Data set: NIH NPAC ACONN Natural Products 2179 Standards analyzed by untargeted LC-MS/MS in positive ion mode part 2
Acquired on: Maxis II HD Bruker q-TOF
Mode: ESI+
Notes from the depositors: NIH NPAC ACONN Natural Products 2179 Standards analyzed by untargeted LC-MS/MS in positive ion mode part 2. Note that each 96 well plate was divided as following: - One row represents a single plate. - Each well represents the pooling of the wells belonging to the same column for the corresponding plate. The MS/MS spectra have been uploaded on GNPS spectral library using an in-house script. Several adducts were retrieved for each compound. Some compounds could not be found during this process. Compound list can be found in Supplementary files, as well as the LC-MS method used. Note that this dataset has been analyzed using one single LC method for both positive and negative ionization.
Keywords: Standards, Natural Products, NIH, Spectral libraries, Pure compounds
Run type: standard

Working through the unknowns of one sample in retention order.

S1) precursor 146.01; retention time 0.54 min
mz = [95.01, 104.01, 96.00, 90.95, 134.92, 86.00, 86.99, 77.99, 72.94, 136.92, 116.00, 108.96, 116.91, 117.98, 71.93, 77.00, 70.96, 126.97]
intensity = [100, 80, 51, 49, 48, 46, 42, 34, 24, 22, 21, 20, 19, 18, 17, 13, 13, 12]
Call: Reads as inorganic or metal-containing ion. This scan alone may not settle the call. Confidence 0.78.

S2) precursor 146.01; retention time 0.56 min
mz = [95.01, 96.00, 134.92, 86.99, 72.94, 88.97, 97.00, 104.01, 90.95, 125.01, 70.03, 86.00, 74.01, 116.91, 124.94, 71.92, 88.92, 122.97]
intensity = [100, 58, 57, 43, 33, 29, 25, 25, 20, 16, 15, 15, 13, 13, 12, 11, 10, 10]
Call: Reads as inorganic or metal-containing ion. This scan alone may not settle the call. Confidence 0.78.

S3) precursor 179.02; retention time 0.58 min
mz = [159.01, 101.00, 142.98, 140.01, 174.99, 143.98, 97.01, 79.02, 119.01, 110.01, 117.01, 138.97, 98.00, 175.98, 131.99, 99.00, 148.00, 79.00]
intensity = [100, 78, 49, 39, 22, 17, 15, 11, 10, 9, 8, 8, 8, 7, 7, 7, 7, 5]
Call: Ion formula probably C4H12NaO2S2+. This ion alone may not settle the call.

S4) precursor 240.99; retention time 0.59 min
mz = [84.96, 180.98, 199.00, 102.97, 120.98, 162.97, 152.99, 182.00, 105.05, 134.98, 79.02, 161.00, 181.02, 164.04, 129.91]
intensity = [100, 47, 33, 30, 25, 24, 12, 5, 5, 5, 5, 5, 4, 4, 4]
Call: Reads as inorganic or metal-containing ion. Confidence 0.80.

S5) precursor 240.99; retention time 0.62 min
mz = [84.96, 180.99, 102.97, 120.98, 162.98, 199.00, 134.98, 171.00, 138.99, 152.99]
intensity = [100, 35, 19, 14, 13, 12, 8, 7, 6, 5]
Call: Reads as inorganic or metal-containing ion. Confidence 0.80.

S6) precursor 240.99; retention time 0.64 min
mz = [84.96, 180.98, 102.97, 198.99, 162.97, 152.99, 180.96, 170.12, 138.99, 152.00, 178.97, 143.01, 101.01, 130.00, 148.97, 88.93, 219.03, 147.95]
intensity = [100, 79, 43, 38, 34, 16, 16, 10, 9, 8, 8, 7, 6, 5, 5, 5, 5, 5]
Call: Reads as inorganic or metal-containing ion. This scan alone may not settle the call. Confidence 0.72.

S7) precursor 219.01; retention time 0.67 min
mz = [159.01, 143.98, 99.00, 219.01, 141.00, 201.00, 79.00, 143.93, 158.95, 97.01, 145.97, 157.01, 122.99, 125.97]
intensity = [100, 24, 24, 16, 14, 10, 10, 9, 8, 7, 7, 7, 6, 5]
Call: Reads as inorganic or metal-containing ion. This scan alone may not settle the call. Confidence 0.65.

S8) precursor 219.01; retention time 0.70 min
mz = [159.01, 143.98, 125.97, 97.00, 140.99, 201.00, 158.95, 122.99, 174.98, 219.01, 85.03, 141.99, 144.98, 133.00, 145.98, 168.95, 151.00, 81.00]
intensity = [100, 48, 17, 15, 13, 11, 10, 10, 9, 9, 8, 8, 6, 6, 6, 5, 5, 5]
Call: Reads as inorganic or metal-containing ion. This scan alone may not settle the call. Confidence 0.63.

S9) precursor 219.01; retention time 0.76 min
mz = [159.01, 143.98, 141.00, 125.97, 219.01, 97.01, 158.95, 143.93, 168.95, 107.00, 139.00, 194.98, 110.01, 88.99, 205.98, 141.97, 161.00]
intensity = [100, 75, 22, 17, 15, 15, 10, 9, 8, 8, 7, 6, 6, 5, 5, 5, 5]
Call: Reads as inorganic or metal-containing ion. This scan alone may not settle the call. Confidence 0.65.

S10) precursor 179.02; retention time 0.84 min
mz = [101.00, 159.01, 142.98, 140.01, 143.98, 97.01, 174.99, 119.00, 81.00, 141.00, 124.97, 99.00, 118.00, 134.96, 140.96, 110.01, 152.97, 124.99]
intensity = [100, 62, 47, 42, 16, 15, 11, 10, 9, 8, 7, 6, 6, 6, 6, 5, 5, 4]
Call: Reads as inorganic or metal-containing ion. This scan alone may not settle the call. Confidence 0.61.

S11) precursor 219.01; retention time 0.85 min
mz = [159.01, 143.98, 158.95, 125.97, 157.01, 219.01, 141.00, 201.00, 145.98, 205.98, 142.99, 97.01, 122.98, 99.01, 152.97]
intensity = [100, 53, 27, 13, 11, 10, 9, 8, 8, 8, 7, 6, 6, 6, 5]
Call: Reads as inorganic or metal-containing ion. This scan alone may not settle the call. Confidence 0.64.

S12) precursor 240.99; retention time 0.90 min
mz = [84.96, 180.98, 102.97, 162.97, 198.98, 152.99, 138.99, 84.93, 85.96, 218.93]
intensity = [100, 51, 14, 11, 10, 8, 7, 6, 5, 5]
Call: Reads as inorganic or metal-containing ion. Confidence 0.80.

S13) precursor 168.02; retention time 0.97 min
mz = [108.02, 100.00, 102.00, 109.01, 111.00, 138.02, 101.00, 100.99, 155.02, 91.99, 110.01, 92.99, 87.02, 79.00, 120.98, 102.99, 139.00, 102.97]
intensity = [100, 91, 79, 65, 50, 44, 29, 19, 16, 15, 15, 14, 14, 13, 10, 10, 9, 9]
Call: Likely magnesium adduct ion: MgC5H8N2OS+. Confidence 0.67.

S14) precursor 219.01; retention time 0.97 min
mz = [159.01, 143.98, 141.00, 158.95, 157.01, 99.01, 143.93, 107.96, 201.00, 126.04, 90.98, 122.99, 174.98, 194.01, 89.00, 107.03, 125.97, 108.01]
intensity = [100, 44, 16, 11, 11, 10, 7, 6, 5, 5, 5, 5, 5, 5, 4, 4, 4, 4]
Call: Reads as inorganic or metal-containing ion. This scan alone may not settle the call. Confidence 0.55.

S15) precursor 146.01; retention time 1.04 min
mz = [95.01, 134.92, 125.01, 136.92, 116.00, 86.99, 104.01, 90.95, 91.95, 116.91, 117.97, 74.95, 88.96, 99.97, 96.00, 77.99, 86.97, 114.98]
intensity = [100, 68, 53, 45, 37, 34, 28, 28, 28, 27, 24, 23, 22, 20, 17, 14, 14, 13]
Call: Reads as inorganic or metal-containing ion. This scan alone may not settle the call. Confidence 0.71.

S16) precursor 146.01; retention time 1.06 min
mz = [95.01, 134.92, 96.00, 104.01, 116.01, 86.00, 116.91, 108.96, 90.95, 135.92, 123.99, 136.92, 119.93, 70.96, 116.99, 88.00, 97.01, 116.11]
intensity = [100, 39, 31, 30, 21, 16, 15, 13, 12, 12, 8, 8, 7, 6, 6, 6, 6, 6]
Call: Reads as inorganic or metal-containing ion. This scan alone may not settle the call. Confidence 0.78.

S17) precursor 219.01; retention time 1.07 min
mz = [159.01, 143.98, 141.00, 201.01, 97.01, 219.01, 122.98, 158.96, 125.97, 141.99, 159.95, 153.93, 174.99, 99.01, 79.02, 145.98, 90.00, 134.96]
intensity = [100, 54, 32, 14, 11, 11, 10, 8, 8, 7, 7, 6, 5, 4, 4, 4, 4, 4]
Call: Reads as inorganic or metal-containing ion. This scan alone may not settle the call. Confidence 0.69.

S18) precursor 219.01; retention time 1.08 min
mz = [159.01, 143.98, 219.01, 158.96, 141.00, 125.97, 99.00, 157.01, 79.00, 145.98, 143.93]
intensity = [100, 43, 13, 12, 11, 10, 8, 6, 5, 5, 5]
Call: Reads as inorganic or metal-containing ion. This scan alone may not settle the call. Confidence 0.63.

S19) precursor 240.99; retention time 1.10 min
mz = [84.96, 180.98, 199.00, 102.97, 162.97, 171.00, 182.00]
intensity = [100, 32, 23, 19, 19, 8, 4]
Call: Reads as inorganic or metal-containing ion. Confidence 0.80.

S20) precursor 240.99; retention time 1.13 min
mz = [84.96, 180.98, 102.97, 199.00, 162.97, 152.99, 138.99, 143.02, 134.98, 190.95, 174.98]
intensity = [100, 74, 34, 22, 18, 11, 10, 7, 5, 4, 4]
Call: Reads as inorganic or metal-containing ion. Confidence 0.80.

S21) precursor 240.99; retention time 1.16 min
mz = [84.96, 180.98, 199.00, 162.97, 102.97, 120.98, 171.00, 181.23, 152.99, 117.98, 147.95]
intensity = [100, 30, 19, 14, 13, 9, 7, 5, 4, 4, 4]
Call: Reads as inorganic or metal-containing ion. Confidence 0.80.

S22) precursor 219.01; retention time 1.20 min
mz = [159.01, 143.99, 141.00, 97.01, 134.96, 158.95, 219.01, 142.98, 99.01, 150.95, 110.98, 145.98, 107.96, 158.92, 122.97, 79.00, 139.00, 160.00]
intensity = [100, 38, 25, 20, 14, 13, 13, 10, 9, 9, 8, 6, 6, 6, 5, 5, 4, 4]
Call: Reads as inorganic or metal-containing ion. This scan alone may not settle the call. Confidence 0.52.

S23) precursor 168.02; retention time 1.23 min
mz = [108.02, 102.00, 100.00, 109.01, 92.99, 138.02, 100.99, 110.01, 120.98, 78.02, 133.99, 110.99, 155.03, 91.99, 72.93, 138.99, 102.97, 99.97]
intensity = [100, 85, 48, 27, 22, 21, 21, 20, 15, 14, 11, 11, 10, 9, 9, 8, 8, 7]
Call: Likely magnesium adduct ion: MgC5H8N2OS+. Confidence 0.67.

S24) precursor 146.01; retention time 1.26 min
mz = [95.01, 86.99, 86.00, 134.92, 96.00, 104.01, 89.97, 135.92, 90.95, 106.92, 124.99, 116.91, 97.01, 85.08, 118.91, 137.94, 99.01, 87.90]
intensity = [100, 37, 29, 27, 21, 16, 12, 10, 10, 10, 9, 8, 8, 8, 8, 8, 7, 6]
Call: Reads as inorganic or metal-containing ion. This scan alone may not settle the call. Confidence 0.77.

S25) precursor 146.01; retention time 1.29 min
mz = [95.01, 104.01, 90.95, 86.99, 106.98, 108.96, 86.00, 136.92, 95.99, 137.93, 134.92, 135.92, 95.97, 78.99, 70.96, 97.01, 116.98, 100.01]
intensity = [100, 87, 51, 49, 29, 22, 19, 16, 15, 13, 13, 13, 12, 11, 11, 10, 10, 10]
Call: Reads as inorganic or metal-containing ion. This scan alone may not settle the call. Confidence 0.76.
